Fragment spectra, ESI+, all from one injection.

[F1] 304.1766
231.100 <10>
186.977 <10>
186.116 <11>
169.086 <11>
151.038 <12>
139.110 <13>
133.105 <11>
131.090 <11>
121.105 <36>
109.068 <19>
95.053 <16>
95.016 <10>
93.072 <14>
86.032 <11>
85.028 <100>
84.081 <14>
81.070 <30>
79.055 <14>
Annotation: By mass alone: 84.081 C5H10N+, 79.055 C6H7+. No confident formula. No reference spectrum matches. Observed at 139 s.

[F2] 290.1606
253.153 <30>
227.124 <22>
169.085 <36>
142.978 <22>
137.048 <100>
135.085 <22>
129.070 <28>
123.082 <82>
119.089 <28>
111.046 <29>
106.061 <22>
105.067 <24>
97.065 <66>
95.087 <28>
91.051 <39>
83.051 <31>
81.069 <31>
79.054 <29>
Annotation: Tentative composition C13H24NO6+. This scan alone may not settle the call. Confidence 0.77. Observed at 140 s.
Peak assignments: 169.085 C9H13O3+ | 129.070 C10H9+ | 123.082 C8H11O+ | 97.065 C6H9O+ | 95.087 C7H11+ | 83.051 C5H7O+ | 81.069 C6H9+ | 79.054 C6H7+

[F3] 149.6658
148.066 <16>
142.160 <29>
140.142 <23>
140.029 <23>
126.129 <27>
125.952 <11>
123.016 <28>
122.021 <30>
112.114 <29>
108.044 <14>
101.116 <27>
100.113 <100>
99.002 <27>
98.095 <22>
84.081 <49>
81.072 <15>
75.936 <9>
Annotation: No confident formula. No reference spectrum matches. Observed at 133 s.

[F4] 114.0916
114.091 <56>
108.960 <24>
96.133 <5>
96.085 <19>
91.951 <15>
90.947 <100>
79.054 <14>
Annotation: Tentative composition C6H12NO+. This scan alone may not settle the call. Much of the strong signal is not assigned to this ion. Observed at 133 s.

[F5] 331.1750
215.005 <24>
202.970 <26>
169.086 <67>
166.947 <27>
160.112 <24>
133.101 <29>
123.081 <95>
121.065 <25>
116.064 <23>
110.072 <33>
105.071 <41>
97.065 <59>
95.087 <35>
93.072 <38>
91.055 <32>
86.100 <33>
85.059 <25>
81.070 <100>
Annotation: Tentative composition C16H27O7+. Another ion of the same compound would help confirm this. Confidence 0.67. Observed at 140 s.
Peak assignments: 169.086 C9H13O3+ | 133.101 C10H13+ | 123.081 C8H11O+ | 121.065 C8H9O+ | 105.071 C8H9+ | 97.065 C6H9O+ | 95.087 C7H11+ | 93.072 C7H9+ | 91.055 C7H7+ | 81.070 C6H9+

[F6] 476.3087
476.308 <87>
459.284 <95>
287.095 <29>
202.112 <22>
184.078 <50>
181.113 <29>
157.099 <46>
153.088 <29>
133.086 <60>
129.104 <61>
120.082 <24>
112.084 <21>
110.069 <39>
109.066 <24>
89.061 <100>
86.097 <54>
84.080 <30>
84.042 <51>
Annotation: Tentative composition C20H46NO11+. This scan alone may not settle the call. Observed at 138 s.

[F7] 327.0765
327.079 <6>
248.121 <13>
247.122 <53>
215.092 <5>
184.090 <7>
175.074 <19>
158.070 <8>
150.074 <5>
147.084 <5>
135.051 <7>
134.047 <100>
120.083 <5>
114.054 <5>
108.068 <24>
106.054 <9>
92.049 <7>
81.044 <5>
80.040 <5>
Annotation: Precursor loses SO3 to 247.122. Tentative formulas, best first: C12H15N4O5S+ (91% of fragment height). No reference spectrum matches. Observed at 136 s.

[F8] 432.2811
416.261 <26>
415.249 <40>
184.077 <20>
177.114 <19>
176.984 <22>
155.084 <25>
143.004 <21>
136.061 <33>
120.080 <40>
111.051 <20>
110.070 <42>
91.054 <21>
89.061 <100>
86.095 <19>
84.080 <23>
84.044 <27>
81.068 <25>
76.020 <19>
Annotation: Tentative composition C18H42NO10+. The call may need more than this one scan. Confidence 0.66. Observed at 138 s.
Peak assignments: 155.084 C12H11+ | 91.054 C7H7+ | 89.061 C4H9O2+ | 81.068 C6H9+

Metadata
Sample origin: Mus musculus
Mass spectrometer: maXis
Health: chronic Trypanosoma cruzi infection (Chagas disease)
Material: heart tissue
Study: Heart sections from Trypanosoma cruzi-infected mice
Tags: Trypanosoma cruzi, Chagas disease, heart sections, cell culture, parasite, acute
